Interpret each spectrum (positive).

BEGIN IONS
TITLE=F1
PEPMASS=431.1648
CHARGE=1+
229.155 999 C11H21N2O3+
129.102 569
147.113 556 C6H15N2O2+
182.081 516 C9H12NO3+
215.139 489 C10H19N2O3+
311.172 428 C16H25NO5+•
269.113 392 C12H17N2O5+ (loss of C6H10O5)
311.122 378
414.223 310
293.113 309 C14H17N2O5+ (loss of C4H10O5)
395.193 304
431.159 293
225.124 286 C11H17N2O3+
347.124 263 C17H19N2O6+ (loss of CH8O4)
END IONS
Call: Ion C18H27N2O10+, likely [M+H]+ of C18H26N2O10; structure open. A better scan would help confirm this. Retention 45 s.

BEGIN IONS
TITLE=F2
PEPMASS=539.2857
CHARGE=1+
279.134 999 C14H19N2O4+
213.123 106 C10H17N2O3+
120.081 100
136.076 97 C8H10NO+
280.138 96
233.165 84 C14H21N2O+
244.082 78 C10H14NO6+
454.234 66 C25H32N3O5+ (loss of C4H7NO)
214.127 52
212.092 51 C10H14NO4+
278.102 48 C14H16NO5+
261.145 44 C11H21N2O5+
455.238 40
250.107 39
END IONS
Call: Tentative composition C29H39N4O6+. Retention 187 s.

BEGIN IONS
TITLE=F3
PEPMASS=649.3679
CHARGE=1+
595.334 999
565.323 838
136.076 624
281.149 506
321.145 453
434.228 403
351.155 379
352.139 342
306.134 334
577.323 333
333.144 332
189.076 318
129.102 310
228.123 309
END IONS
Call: By mass alone: 136.076 C8H10NO+. Commonly read as 136.076 (tyrosine immonium), though other structures fit. Retention 197 s.

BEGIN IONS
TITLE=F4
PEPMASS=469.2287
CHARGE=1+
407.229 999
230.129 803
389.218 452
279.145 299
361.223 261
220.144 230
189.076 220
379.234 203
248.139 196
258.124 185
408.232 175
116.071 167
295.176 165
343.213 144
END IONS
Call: By mass alone: 116.071 C5H10NO2+. Tentative formulas, best first: C21H33N4O8+ (89% of fragment height). Retention 238 s.

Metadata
Organism or sample type: Chitinophaga sp. CF118
Instrument: Q Exactive
Sample metadata: extract: methanol-water (1:1); strain: Chitinophaga sp. CF118; material: culture supernatant; method: C18 reverse phase, positive mode, Q Exactive; medium: R2A
Study: Populus trees 153 microbial isolates
Tags: Populus tree, Plant-microbiome
